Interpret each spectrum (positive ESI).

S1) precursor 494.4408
strong (>30%): 74.0969
medium (5-30%): 71.0861 [C5H11+] 57.0705 [C4H9+]
weak (<5%): 89.0598
Which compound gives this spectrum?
Ion formula probably C27H60NO6+. This spectrum alone may not be enough to confirm it. RT 6.3 min.

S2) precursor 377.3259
strong (>30%): 89.0601 71.0860 [C5H11+] 57.0705 [C4H9+]
medium (5-30%): 195.1226 [C8H19O5+ loss of C13H26] 133.0858 107.0706 [C4H11O3+] 85.1016 [C6H13+] 69.0704 [C5H9+]
weak (<5%): 219.9323 177.1118 151.0963 [C6H15O4+] 99.1168 97.1012 83.0858 73.0651 71.0496 [C4H7O+]
Best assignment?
[M+H]+ of C21H44O5; a weak lead is 2-[2-[2-(2-tridecoxyethoxy)ethoxy]ethoxy]ethanol, CCCCCCCCCCCCCOCCOCCOCCOCCO or something close to it. RT 6.1 min.
Chance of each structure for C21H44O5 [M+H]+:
- 2-[2-[2-(2-tridecoxyethoxy)ethoxy]ethoxy]ethanol, CCCCCCCCCCCCCOCCOCCOCCOCCO: 58%
- not listed: 42%

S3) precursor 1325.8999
strong (>30%): 607.3896 551.3276 495.2649 [C23H45O7P2+] 439.2025 383.1398 [C15H29O7P2+]
medium (5-30%): 663.4529 327.0773
Annotation?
[2M+H]+ of C42H63O4P; best candidate, uncertain: Tris(2,4-di-tert-butylphenyl)phosphate, CC(C)(C)c1ccc(OP(=O)(Oc2ccc(C(C)(C)C)cc2C(C)(C)C)Oc2ccc(C(C)(C)C)cc2C(C)(C)C)c(C(C)(C)C)c1. Another ion of the same compound would help confirm this. RT 6.3 min.

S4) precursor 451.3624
strong (>30%): 89.0601 74.0970 71.0861 [C5H11+] 57.0705 [C4H9+]
medium (5-30%): 133.0859 85.1016 [C6H13+] 75.1002 73.0653 [C4H9O+]
weak (<5%): 298.2455 177.1116 107.0706 99.1171 97.1014 87.0445 69.0704
Annotation?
[M+H]+ of C24H50O7; a weak lead is Hexaethylene glycol monododecyl ether, CCCCCCCCCCCCOCCOCCOCCOCCOCCOCCO or something close to it. RT 5.9 min.
Chance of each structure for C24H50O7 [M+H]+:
- Hexaethylene glycol monododecyl ether, CCCCCCCCCCCCOCCOCCOCCOCCOCCOCCO: 55%
- not listed: 45%

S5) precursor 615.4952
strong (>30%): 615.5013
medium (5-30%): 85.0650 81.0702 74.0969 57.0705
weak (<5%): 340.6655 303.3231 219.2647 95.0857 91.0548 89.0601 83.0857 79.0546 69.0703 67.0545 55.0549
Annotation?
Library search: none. Formula: undetermined. Low-mass fragments fit 95.0857 C7H11+, 89.0601 C4H9O2+, 85.0650 C5H9O+, 83.0857 C6H11+, 81.0702 C6H9+, 79.0546 C6H7+, 74.0969 C4H12N+, 69.0703 C5H9+, 67.0545 C5H7+. Commonly read as 89.0601 (polyethylene glycol unit), though other structures fit. RT 6.4 min.

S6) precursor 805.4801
strong (>30%): 442.2408 161.0917 [C6H13N2O3+] 139.1228 [C8H15N2+] 85.0765 [C4H9N2+]
medium (5-30%): 787.4663 617.3922 [C33H53N4O7+ loss of C6H12N4O3] 476.3084 [C21H42N5O7+] 448.3142 [C20H42N5O6+] 364.2468 [C17H30N7O2+] 353.1895 318.2417 303.3301 235.1686 225.1343 179.1181 [C10H15N2O+] 141.0656 [C6H9N2O2+] 129.0655 [C5H9N2O2+] 113.0708 [C5H9N2O+] 100.0393 [C4H6NO2+] 90.0552 [C3H8NO2+] 74.0968 [C4H12N+] 70.0656 [C4H8N+]
Identity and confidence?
Likely formula C39H64N8O10 ([M+H]+, ion C39H65N8O10+). RT 6.4 min.

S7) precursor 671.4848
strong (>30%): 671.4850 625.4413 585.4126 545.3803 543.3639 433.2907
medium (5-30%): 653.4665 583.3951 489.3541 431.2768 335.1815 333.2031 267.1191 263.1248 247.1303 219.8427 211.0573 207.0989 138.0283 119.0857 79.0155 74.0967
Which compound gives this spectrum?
Ion formula probably C39H68NaO7+. This spectrum alone may not be enough to confirm it. RT 6.6 min.

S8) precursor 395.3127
strong (>30%): 395.3127 [C22H44NaO4+ precursor]
medium (5-30%): 303.3438 303.3105 283.1866 140.0849 109.1014 [C8H13+] 105.0333 99.9642 95.0858 [C7H11+] 85.1017 [C6H13+] 83.0861 [C6H11+] 81.0704 [C6H9+] 78.0266 71.0860 [C5H11+] 69.0703 [C5H9+] 67.0544 [C5H7+] 57.0705 [C4H9+]
weak (<5%): 77.0119 62.0009
What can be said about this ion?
Likely formula C22H44O4 ([M+Na]+, ion C22H44NaO4+). Another ion of the same compound would help confirm this. RT 6.2 min.

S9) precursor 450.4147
strong (>30%): 74.0970
medium (5-30%): 181.1068 [C7H17O5+] 133.0860 89.0601 75.0446 [C3H7O2+] 71.0862 [C5H11+] 59.0498 [C3H7O+] 57.0705 [C4H9+] 57.0342 [C3H5O+]
weak (<5%): 225.1324 163.0964 134.0898 107.0703 90.0634 73.0652 71.0496
Best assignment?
Ion formula probably C25H56NO5+. RT 6.2 min.

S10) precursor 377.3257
strong (>30%): 89.0601 71.0861 [C5H11+] 57.0705 [C4H9+]
medium (5-30%): 195.1222 [C8H19O5+ loss of C13H26] 133.0860 107.0704 [C4H11O3+] 85.1017 [C6H13+]
weak (<5%): 226.2525 177.1116 151.0964 [C6H15O4+] 111.0920 99.1169 97.1014 73.0652 69.0706
What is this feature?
[M+H]+ of C21H44O5; a weak lead is 2-[2-[2-(2-tridecoxyethoxy)ethoxy]ethoxy]ethanol, CCCCCCCCCCCCCOCCOCCOCCOCCO or something close to it. RT 6.6 min.
Chance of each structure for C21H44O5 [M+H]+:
- 2-[2-[2-(2-tridecoxyethoxy)ethoxy]ethoxy]ethanol, CCCCCCCCCCCCCOCCOCCOCCOCCO: 58%
- not listed: 42%

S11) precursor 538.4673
strong (>30%): 74.0969
medium (5-30%): 385.2914 133.0861 89.0601 71.0860 [C5H11+] 57.0705 [C4H9+] 57.0342 [C3H5O+]
weak (<5%): 269.1585 119.0702 90.0633 87.0439 75.0445 69.0703
Annotation?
Ion formula probably C29H64NO7+. RT 6.2 min.

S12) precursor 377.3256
strong (>30%): 133.0859 89.0601 71.0861 [C5H11+] 57.0705 [C4H9+]
medium (5-30%): 221.1539 195.1224 [C8H19O5+ loss of C13H26] 151.0965 [C6H15O4+] 107.0701 [C4H11O3+] 85.1016 [C6H13+]
weak (<5%): 349.7339 339.8183 226.2518 177.1116 113.1327 99.1172 81.9541 73.0655 69.0702
What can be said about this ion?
[M+H]+ of C21H44O5; a weak lead is 2-[2-[2-(2-tridecoxyethoxy)ethoxy]ethoxy]ethanol, CCCCCCCCCCCCCOCCOCCOCCOCCO or something close to it. RT 6.8 min.
Chance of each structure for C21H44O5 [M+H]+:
- 2-[2-[2-(2-tridecoxyethoxy)ethoxy]ethoxy]ethanol, CCCCCCCCCCCCCOCCOCCOCCOCCO: 58%
- not listed: 42%

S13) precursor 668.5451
strong (>30%): 337.2727 109.1013 [C8H13+] 95.0859 [C7H11+] 93.0702 [C7H9+] 81.0704 [C6H9+] 74.0969 69.0704 [C5H9+] 67.0548 [C5H7+]
medium (5-30%): 599.5027 135.1164 [C10H15+] 133.1008 [C10H13+] 123.1173 [C9H15+] 121.1011 [C9H13+] 119.0856 [C9H11+] 107.0859 [C8H11+] 97.1012 [C7H13+] 91.0544 [C7H7+] 83.0860 [C6H11+] 79.0547 [C6H7+] 57.0706 [C4H9+] 57.0340 [C3H5O+] 55.0549 [C4H7+]
What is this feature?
Ion formula probably C39H74NO7+. RT 6.7 min.

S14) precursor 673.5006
strong (>30%): 543.3648 [C31H52NaO6+ loss of C8H18O] 431.2765 [C24H40NaO5+] 418.2686 [C23H39NaO5+•] 211.0574 [C8H12NaO5+]
medium (5-30%): 673.5009 [C39H70NaO7+ precursor] 655.4894 571.3970 [C33H56NaO6+ loss of C6H14O] 531.3672 [C30H52NaO6+ loss of C9H18O] 502.3615 459.3087 [C26H44NaO5+] 445.2930 [C25H42NaO5+] 361.1968 321.1663 319.2234 307.1508 295.1517 [C14H24NaO5+] 267.1198 [C12H20NaO5+] 223.1306 [C11H20NaO3+] 218.8484 139.0363 [C5H8NaO3+] 138.0285 79.0159 [C3H4NaO+]
Which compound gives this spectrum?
Ion formula probably C39H70NaO7+. RT 6.7 min.

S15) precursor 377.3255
strong (>30%): 89.0601 85.1016 [C6H13+] 71.0861 [C5H11+] 57.0705 [C4H9+]
medium (5-30%): 195.1228 [C8H19O5+ loss of C13H26] 133.0860 107.0706 [C4H11O3+]
weak (<5%): 226.2517 177.1117 151.0963 [C6H15O4+] 99.1170 97.1015 73.0652 69.0704
Best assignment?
[M+H]+ of C21H44O5; a weak lead is 2-[2-[2-(2-tridecoxyethoxy)ethoxy]ethoxy]ethanol, CCCCCCCCCCCCCOCCOCCOCCOCCO or something close to it. RT 6.4 min.
Chance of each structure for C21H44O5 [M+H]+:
- 2-[2-[2-(2-tridecoxyethoxy)ethoxy]ethoxy]ethanol, CCCCCCCCCCCCCOCCOCCOCCOCCO: 58%
- not listed: 42%

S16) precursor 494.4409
strong (>30%): 74.0969
medium (5-30%): 109.1015 [C8H13+] 81.0703 [C6H9+] 69.0703 [C5H9+] 67.0548 [C5H7+] 57.0705 [C4H9+]
weak (<5%): 341.2681 237.2527 121.1014 110.1047 97.1012 95.0856 [C7H11+] 89.0598 84.0894 83.0858 [C6H11+] 71.0861 68.0580 55.0550 [C4H7+]
Which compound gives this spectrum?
Ion formula probably C27H60NO6+. This spectrum alone may not be enough to confirm it. RT 6.8 min.

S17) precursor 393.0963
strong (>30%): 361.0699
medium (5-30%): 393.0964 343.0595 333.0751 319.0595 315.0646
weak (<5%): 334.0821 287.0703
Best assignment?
Likely formula C22H16O7 ([M+H]+, ion C22H17O7+). RT 6.0 min.

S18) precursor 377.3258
strong (>30%): 89.0601 85.1016 [C6H13+] 71.0860 [C5H11+] 57.0705 [C4H9+]
medium (5-30%): 219.0714 195.1227 [C8H19O5+ loss of C13H26] 133.0858 107.0706 [C4H11O3+]
weak (<5%): 345.2893 317.2939 177.1116 151.0961 [C6H15O4+] 99.1172 83.0856 73.0654 69.0704 [C5H9+]
What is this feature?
[M+H]+ of C21H44O5; a weak lead is 2-[2-[2-(2-tridecoxyethoxy)ethoxy]ethoxy]ethanol, CCCCCCCCCCCCCOCCOCCOCCOCCO or something close to it. RT 6.3 min.
Chance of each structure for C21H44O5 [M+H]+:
- 2-[2-[2-(2-tridecoxyethoxy)ethoxy]ethoxy]ethanol, CCCCCCCCCCCCCOCCOCCOCCOCCO: 58%
- not listed: 42%

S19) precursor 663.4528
strong (>30%): 607.3901 [C38H56O4P+ loss of C4H8] 551.3274 495.2652 [C30H40O4P+ loss of C12H24] 439.2024
medium (5-30%): 663.4526 [C42H64O4P+ precursor] 383.1413 [C22H24O4P+] 345.1618 [C20H26O3P+] 327.0766 289.0987 [C16H18O3P+] 57.0705 [C4H9+ from *C(C)(C)C]
weak (<5%): 551.4262 495.1830 401.2202 303.3329 74.0968 55.0283
Best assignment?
Best structure, with high confidence: Tris(2,4-di-tert-butylphenyl)phosphate, CC(C)(C)c1ccc(OP(=O)(Oc2ccc(C(C)(C)C)cc2C(C)(C)C)Oc2ccc(C(C)(C)C)cc2C(C)(C)C)c(C(C)(C)C)c1 (C42H63O4P, [M+H]+). RT 6.9 min.
Chance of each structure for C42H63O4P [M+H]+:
- Tris(2,4-di-tert-butylphenyl)phosphate, CC(C)(C)c1ccc(OP(=O)(Oc2ccc(C(C)(C)C)cc2C(C)(C)C)Oc2ccc(C(C)(C)C)cc2C(C)(C)C)c(C(C)(C)C)c1: 91%
- not listed: 9%

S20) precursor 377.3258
strong (>30%): 89.0601 71.0861 [C5H11+] 57.0705 [C4H9+]
medium (5-30%): 220.0769 195.1226 [C8H19O5+ loss of C13H26] 151.0968 [C6H15O4+] 133.0858 85.1015 [C6H13+] 85.0652 [C5H9O+] 55.0549 [C4H7+]
weak (<5%): 226.2533 177.1126 107.0708 [C4H11O3+] 97.1011 77.9758 73.0654 69.0703 [C5H9+]
Which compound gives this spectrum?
[M+H]+ of C21H44O5; a weak lead is 2-[2-[2-(2-tridecoxyethoxy)ethoxy]ethoxy]ethanol, CCCCCCCCCCCCCOCCOCCOCCOCCO or something close to it. RT 6.7 min.
Chance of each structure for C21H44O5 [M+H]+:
- 2-[2-[2-(2-tridecoxyethoxy)ethoxy]ethoxy]ethanol, CCCCCCCCCCCCCOCCOCCOCCOCCO: 57%
- not listed: 43%

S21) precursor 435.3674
strong (>30%): 89.0600 71.0860 [C5H11+] 57.0705 [C4H9+]
medium (5-30%): 133.0858 85.1016 [C6H13+] 73.0653 [C4H9O+]
weak (<5%): 218.1681 177.1118 107.0703 97.1013 83.0858 69.0703
What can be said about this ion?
[M+H]+ of C24H50O6; a weak lead is CCCCCCCCCCCCCCOCCOCCOCCOCCOCCO or something close to it. Likely class: Organooxygen compounds. RT 6.0 min.
Chance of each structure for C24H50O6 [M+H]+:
- CCCCCCCCCCCCCCOCCOCCOCCOCCOCCO: 54%
- not listed: 46%

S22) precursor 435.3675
strong (>30%): 133.0859 89.0601 71.0861 [C5H11+] 57.0705 [C4H9+]
medium (5-30%): 85.1016 [C6H13+]
weak (<5%): 239.1478 177.1117 107.0707 99.1172 97.1017 83.0859 73.0653 [C4H9O+] 69.0704 [C5H9+]
Which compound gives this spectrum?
[M+H]+ of C24H50O6; a weak lead is CCCCCCCCCCCCCCOCCOCCOCCOCCOCCO or something close to it. Likely class: Organooxygen compounds. RT 5.9 min.
Chance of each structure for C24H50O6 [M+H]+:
- CCCCCCCCCCCCCCOCCOCCOCCOCCOCCO: 54%
- not listed: 46%

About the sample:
Species: Streptomyces sp.
Acquired on: Q Exactive HF
Dataset: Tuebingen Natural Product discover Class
